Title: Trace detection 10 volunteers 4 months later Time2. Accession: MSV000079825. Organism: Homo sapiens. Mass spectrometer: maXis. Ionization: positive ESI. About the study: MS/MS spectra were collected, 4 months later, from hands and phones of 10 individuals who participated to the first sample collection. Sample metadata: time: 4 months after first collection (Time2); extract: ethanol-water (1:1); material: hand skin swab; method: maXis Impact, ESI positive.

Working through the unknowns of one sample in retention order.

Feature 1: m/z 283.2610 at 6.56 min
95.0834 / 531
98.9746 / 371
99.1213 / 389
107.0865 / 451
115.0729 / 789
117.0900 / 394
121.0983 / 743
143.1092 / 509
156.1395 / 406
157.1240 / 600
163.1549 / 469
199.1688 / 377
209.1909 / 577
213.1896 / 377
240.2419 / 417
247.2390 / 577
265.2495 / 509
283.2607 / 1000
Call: Ion formula probably C18H35O2+. Some main peaks are unassigned, so the spectrum may be mixed.

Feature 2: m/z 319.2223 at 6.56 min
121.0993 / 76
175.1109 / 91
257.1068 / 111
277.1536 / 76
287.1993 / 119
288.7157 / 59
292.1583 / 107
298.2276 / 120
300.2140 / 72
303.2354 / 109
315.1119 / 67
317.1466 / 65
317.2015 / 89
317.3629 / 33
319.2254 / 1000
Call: Ion formula probably C18H32NaO3+. Another ion of the same compound would help confirm this.

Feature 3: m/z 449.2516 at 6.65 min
89.0627 / 28
351.2775 / 23
369.2979 / 1000 [C20H42NaO4+ loss of SO3]
370.3002 / 228
371.3045 / 51
447.3005 / 24
449.2547 / 170 [precursor]
Call: Likely 2-[2-(2-tetradecoxyethoxy)ethoxy]ethyl hydrogen sulfate, CCCCCCCCCCCCCCOCCOCCOCCOS(=O)(=O)O or a close isomer (C20H42O7S, [M+Na]+).
Ranked candidates for C20H42O7S [M+Na]+: 2-[2-(2-tetradecoxyethoxy)ethoxy]ethyl hydrogen sulfate, CCCCCCCCCCCCCCOCCOCCOCCOS(=O)(=O)O (76%) | none of these (24%)

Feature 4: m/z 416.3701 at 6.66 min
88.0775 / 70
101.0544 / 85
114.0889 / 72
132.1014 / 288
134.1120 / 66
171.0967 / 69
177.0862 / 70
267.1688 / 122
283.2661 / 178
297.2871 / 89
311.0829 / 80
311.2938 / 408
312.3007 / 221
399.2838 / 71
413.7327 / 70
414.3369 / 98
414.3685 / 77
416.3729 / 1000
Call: Ion formula probably C24H50NO4+. This scan alone may not settle the call.

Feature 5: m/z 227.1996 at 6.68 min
97.1017 / 395 [C7H13+]
99.1126 / 194
107.0921 / 146
111.0803 / 218 [C7H11O+]
111.1185 / 168 [C8H15+]
125.0969 / 187 [C8H13O+]
127.9792 / 121
135.1161 / 144
139.1507 / 132
167.9226 / 122
171.1366 / 176 [C10H19O2+ loss of C4H8]
188.0595 / 141
191.1809 / 839 [C14H23+ loss of 2 H2O]
191.2167 / 126
192.1823 / 168
206.1951 / 124
209.1884 / 1000 [C14H25O+ loss of H2O]
210.1954 / 170
Call: Ion C14H27O2+, likely [M+H]+ of C14H26O2; structure open.
Ranked candidates for C14H26O2 [M+H]+: delta-Tetradecalactone, CCCCCCCCCC1CCCC(=O)O1 (36%) | gamma-Tetradecalactone, CCCCCCCCCCC1CCC(=O)O1 (7%) | 8-heptyloxocan-2-one, CCCCCCCC1CCCCCC(=O)O1 (4%) | none of these (53%)

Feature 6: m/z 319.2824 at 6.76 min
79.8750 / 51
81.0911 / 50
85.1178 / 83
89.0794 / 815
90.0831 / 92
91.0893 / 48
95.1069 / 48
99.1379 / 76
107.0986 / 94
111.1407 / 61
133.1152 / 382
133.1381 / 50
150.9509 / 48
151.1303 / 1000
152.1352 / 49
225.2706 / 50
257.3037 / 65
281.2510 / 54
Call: Ion formula C18H39O4+; adduct and structure open. This scan alone may not settle the call.

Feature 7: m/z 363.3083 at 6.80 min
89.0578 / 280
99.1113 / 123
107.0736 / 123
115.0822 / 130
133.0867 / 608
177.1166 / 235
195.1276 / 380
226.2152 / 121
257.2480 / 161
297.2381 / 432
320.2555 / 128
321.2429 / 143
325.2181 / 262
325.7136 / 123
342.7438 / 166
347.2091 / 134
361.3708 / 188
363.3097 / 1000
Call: Ion formula C20H43O5+; adduct and structure open. This scan alone may not settle the call. Some main peaks are unassigned, so the spectrum may be mixed.

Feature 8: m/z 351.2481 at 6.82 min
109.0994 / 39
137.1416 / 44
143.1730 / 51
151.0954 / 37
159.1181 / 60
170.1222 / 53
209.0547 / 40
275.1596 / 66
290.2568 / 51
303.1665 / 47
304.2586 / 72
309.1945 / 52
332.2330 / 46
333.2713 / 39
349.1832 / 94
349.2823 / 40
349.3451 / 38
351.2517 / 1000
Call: Ion formula probably C19H36NaO4+. Another ion of the same compound would help confirm this.

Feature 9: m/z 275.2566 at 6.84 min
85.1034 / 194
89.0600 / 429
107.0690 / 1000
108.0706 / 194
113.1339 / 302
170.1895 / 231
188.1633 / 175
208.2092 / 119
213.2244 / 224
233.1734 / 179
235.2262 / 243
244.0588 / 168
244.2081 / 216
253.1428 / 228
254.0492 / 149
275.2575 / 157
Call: Ion formula probably C16H35O3+.

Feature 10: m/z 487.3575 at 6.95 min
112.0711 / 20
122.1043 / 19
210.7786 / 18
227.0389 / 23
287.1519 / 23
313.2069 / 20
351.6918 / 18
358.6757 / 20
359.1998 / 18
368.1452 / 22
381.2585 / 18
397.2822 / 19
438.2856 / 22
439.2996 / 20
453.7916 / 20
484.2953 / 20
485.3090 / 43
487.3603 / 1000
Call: Ion formula probably C25H52NaO7+. Another ion of the same compound would help confirm this.

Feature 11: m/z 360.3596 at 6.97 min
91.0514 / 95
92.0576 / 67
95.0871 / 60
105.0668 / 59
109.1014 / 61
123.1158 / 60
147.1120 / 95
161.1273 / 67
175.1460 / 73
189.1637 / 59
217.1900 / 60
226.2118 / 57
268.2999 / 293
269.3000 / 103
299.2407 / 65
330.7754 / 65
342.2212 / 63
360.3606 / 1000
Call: Ion formula probably C25H46N+. This scan alone may not settle the call.

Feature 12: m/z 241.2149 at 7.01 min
85.0997 / 179 [C6H13+]
97.0636 / 190 [C6H9O+]
111.0832 / 146
115.1106 / 114 [C7H15O+]
121.1020 / 123 [C9H13+]
125.0945 / 167 [C8H13O+]
135.1163 / 167
149.1294 / 160
150.1328 / 124
153.1288 / 161 [C10H17O+ loss of C5H12O]
157.1224 / 115 [C9H17O2+ loss of C6H12]
167.1427 / 157 [C11H19O+ loss of C4H10O]
181.1579 / 165 [C12H21O+ loss of C3H8O]
181.1976 / 133
205.1960 / 625 [C15H25+ loss of 2 H2O]
206.1967 / 163
223.2067 / 1000 [C15H27O+ loss of H2O]
241.2160 / 355 [precursor]
Call: Ion C15H29O2+, likely [M+H]+ of C15H28O2; structure open.

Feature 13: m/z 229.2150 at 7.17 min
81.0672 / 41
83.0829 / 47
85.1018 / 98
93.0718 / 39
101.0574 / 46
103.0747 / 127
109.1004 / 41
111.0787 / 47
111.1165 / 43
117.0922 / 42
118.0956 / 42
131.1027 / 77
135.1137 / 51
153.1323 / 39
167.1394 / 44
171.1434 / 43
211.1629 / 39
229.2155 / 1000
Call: Ion formula C14H29O2+; adduct and structure open.

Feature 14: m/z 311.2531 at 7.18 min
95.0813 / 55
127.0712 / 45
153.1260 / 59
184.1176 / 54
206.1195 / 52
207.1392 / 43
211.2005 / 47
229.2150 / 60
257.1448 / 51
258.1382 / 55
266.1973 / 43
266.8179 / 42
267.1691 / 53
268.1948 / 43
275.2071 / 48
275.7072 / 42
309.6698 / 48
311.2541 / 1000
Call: Ion formula C17H36NaO3+; adduct and structure open. Another ion of the same compound would help confirm this.

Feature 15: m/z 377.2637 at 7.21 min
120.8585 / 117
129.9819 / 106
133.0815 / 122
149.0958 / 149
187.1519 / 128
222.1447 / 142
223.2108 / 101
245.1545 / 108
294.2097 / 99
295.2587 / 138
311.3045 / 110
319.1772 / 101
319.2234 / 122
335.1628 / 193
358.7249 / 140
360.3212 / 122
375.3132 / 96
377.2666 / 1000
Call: Ion formula probably C21H38NaO4+. Another ion of the same compound would help confirm this.
